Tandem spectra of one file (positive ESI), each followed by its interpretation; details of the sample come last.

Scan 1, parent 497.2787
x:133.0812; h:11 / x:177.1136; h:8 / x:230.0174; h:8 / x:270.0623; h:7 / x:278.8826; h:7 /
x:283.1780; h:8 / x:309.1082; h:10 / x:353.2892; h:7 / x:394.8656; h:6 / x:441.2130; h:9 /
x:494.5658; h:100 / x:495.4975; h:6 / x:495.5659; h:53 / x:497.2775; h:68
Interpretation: The ion is C28H43NaO4P+. Another ion of the same compound would help confirm this. Some main peaks are unassigned, so the spectrum may be mixed. Elutes at 7.1 min.

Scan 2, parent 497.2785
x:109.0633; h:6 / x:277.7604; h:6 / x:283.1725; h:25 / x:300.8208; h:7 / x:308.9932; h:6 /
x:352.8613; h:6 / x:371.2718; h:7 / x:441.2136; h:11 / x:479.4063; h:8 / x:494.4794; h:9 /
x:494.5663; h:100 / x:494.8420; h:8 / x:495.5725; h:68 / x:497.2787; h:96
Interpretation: Tentative composition C28H43NaO4P+. Another ion of the same compound would help confirm this. Some main peaks are unassigned, so the spectrum may be mixed. Elutes at 7.1 min.

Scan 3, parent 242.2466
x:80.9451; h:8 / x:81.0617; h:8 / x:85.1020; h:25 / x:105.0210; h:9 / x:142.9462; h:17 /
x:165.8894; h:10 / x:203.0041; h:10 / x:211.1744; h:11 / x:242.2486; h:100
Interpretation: Tentative composition C15H32NO+. A better scan would help confirm this. Elutes at 7.3 min.

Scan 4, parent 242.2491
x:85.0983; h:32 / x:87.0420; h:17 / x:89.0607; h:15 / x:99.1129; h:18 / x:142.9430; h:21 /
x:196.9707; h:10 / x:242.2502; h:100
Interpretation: Tentative composition C15H32NO+. A better scan would help confirm this. Elutes at 7.4 min.

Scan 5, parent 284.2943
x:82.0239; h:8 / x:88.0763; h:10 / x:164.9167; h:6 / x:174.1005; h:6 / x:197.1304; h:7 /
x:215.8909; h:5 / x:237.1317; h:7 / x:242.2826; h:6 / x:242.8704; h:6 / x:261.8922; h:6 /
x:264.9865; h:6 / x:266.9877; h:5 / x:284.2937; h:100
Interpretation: Ion C18H38NO+, likely [M+H]+ of C18H37NO; structure open. Elutes at 7.4 min.

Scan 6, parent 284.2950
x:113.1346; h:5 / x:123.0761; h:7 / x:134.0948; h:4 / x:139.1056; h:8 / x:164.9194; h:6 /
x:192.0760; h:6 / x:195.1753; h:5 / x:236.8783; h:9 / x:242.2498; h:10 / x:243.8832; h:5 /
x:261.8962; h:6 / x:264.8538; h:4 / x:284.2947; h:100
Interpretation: Tentative composition C18H38NO+. Elutes at 7.5 min.

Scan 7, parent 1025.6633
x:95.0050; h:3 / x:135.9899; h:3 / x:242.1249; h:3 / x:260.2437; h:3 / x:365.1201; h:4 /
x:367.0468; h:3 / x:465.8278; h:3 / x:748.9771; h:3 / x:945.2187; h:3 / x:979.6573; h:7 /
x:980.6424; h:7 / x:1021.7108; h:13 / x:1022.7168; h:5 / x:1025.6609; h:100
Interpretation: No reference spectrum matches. Formula: undetermined. Neutral losses: CH3NO to 980.6424, CH2O2 to 979.6573. Elutes at 7.5 min.

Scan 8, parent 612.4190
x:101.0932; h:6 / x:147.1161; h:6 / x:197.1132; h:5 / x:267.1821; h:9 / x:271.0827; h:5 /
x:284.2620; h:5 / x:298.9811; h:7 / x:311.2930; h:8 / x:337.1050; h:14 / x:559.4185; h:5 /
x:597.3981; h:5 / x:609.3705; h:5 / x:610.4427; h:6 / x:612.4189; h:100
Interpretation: Tentative composition C35H59NNaO6+. Another ion of the same compound would help confirm this. Elutes at 7.5 min.

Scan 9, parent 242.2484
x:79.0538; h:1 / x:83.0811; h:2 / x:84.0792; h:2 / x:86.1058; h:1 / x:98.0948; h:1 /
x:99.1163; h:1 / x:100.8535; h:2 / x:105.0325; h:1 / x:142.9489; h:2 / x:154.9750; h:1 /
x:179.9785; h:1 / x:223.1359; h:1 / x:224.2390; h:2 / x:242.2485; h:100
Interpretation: Tentative composition C15H32NO+. Elutes at 7.5 min.

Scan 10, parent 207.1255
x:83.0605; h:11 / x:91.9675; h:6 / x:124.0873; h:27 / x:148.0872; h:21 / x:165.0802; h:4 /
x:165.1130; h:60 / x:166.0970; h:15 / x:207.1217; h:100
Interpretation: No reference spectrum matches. Formula: undetermined. Small ions: 166.0970 C8H12N3O+, 83.0605 C4H7N2+. Elutes at 7.5 min.

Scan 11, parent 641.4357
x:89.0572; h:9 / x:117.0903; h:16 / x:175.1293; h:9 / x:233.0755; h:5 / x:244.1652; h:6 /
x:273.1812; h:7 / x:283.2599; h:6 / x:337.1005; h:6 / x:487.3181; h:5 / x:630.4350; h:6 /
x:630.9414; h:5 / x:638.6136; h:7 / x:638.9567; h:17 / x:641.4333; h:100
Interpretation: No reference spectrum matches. Formula: undetermined. Elutes at 7.6 min.

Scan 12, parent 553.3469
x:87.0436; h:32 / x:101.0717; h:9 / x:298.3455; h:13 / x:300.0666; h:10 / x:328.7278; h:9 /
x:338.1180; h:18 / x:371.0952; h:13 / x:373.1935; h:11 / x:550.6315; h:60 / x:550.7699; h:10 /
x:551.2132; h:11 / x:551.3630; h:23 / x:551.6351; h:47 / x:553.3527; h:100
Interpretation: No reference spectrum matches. Formula: undetermined. Small ions: 101.0717 C4H9N2O+, 87.0436 C4H7O2+. Elutes at 7.7 min.

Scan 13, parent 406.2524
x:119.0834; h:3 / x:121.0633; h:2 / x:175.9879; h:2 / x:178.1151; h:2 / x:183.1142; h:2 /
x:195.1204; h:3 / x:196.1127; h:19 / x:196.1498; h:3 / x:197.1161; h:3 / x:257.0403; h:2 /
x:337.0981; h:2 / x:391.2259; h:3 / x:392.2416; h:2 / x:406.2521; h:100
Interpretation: [M+H]+ of C30H31N; best candidate, uncertain: diAMS, CC(C)(c1ccccc1)c1ccc(Nc2ccc(C(C)(C)c3ccccc3)cc2)cc1. Elutes at 7.8 min.

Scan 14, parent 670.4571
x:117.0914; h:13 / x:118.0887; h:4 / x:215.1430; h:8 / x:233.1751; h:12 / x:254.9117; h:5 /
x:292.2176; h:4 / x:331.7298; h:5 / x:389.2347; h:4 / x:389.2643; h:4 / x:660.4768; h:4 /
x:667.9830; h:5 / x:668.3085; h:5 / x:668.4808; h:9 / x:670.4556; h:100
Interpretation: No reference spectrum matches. Formula: undetermined. Small ions: 117.0914 C6H13O2+. Elutes at 7.8 min.

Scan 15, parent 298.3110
x:82.0634; h:1 / x:83.0835; h:3 / x:97.0987; h:2 / x:99.1193; h:2 / x:169.8520; h:1 /
x:238.2606; h:1 / x:255.7853; h:1 / x:256.1256; h:1 / x:256.2624; h:100; annotation:C16H34NO+ / x:257.2657; h:24 /
x:257.2989; h:2 / x:257.8866; h:1 / x:258.2678; h:2 / x:298.3109; h:46; annotation:C19H40NO+ precursor
Interpretation: Ion C19H40NO+, likely [M+H]+ of C19H39NO; structure open. Likely class: Fatty Acyls. A better scan would help confirm this. Elutes at 7.9 min.
Chance of each structure for C19H39NO [M+H]+: Palmitoylisopropylamide, CCCCCCCCCCCCCCCC(=O)NC(C)C 30%; Hexadecanoic acid propylamide, CCCCCCCCCCCCCCCC(=O)NCCC 3%; other 67%

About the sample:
MS platform: maXis
This injection: run type: blank
Dataset: Danone fermentation study
Tags: fecal, fermentation, fermented foods
MassIVE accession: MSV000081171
